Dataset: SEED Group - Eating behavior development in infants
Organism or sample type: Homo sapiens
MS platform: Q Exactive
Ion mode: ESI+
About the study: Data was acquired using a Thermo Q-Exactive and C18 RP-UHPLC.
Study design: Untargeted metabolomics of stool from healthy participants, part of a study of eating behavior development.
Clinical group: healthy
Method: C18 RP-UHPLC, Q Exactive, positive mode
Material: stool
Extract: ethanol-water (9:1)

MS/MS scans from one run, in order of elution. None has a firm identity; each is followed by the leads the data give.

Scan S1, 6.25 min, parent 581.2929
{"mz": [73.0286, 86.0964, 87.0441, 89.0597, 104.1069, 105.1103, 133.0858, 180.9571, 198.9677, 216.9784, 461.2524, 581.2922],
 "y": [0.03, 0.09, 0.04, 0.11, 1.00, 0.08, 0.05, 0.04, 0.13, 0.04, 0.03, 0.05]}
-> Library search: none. No confident formula. By mass alone: 104.1069 C5H14NO+, 89.0597 C4H9O2+, 86.0964 C5H12N+.

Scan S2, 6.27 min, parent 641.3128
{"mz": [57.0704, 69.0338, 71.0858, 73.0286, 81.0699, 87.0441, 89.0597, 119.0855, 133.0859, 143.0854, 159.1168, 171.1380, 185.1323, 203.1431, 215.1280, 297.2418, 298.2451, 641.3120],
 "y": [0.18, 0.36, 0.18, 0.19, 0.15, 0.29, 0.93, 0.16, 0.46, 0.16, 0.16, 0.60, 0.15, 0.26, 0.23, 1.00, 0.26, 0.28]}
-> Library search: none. Ranked ion formulas (unconfirmed): C30H50NaO13+ (95% of fragment height). By mass alone: 171.1380 C10H19O2+, 159.1168 C12H15+, 143.0854 C11H11+, 119.0855 C9H11+, 89.0597 C4H9O2+, 87.0441 C4H7O2+, 81.0699 C6H9+, 73.0286 C3H5O2+, 71.0858 C5H11+, 69.0338 C4H5O+, 57.0704 C4H9+.

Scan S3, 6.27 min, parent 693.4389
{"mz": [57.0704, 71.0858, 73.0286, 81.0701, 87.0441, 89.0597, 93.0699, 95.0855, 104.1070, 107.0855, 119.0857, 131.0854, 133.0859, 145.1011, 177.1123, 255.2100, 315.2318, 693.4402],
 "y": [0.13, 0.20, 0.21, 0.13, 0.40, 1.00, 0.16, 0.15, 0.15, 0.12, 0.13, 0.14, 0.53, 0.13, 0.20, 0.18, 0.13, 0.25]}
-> Likely formula C33H66O13 ([M+Na]+, ion C33H66NaO13+). This ion alone may not settle the call.
Peaks:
57.0704: C4H9+
71.0858: C5H11+
73.0286: C3H5O2+
81.0701: C6H9+
87.0441: C4H7O2+
89.0597: C4H9O2+
93.0699: C7H9+
95.0855: C7H11+
107.0855: C8H11+
119.0857: C9H11+
131.0854: C10H11+
145.1011: C11H13+
177.1123: C8H17O4+
255.2100: C19H27+
315.2318: C21H31O2+
693.4402: precursor
